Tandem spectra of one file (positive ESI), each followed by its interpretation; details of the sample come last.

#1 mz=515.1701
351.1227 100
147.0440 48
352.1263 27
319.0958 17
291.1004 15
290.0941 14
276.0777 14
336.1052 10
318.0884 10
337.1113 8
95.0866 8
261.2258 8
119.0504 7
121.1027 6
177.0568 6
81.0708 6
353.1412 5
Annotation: C30H27O8+; most likely C30H26O8 as [M+H]+. No structure assigned. Retention 287 s.
Peaks:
81.0708: C6H9+
95.0866: C7H11+
147.0440: C9H7O2+
276.0777: C18H12O3+•
290.0941: C19H14O3+•
291.1004: C19H15O3+
318.0884: C20H14O4+•
319.0958: C20H15O4+
351.1227: C21H19O5+

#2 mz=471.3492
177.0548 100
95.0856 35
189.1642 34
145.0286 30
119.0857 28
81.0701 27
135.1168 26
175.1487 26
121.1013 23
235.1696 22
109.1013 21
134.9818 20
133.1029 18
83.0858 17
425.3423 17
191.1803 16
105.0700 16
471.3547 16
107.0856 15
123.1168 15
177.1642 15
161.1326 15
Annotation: [M+H]+ of C30H46O4, probably enoxolone, CC1(C(=O)O)CCC2(C)CCC3(C)C(=CC(=O)C4C5(C)CCC(O)C(C)(C)C5CCC43C)C2C1. This scan alone may not settle the call. Retention 328 s.
Ranked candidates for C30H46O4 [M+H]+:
enoxolone, CC1(C(=O)O)CCC2(C)CCC3(C)C(=CC(=O)C4C5(C)CCC(O)C(C)(C)C5CCC43C)C2C1: 0.70
something else: 0.30
Peaks:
81.0701: C6H9+
83.0858: C6H11+
95.0856: C7H11+
105.0700: C8H9+
107.0856: C8H11+
109.1013: C8H13+
119.0857: C9H11+
121.1013: C9H13+
123.1168: C9H15+
135.1168: C10H15+
145.0286: C9H5O2+
161.1326: C12H17+
175.1487: C13H19+
177.0548: C10H9O3+
177.1642: C13H21+
189.1642: C14H21+
191.1803: C14H23+
235.1696: C15H23O2+
425.3423: C29H45O2+

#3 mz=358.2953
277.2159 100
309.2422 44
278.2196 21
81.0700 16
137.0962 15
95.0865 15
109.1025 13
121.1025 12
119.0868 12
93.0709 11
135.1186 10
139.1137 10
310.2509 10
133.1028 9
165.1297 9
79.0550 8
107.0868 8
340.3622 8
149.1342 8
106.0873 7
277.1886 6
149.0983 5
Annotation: Ion formula probably C20H40NO4+. Another ion of the same compound would help confirm this. Retention 336 s.
Peaks:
79.0550: C6H7+
81.0700: C6H9+
93.0709: C7H9+
95.0865: C7H11+
106.0873: C4H12NO2+
137.0962: C9H13O+
277.2159: C18H29O2+
309.2422: C19H33O3+

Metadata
Source: Zea mays
Mass spectrometer: Q-Exactive
Preparation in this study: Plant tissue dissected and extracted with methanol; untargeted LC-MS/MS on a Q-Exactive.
Material: corn plant tissue
Extract: methanol
Treatment: untreated control
Title: Corn-Bacillus Interaction V
Accession: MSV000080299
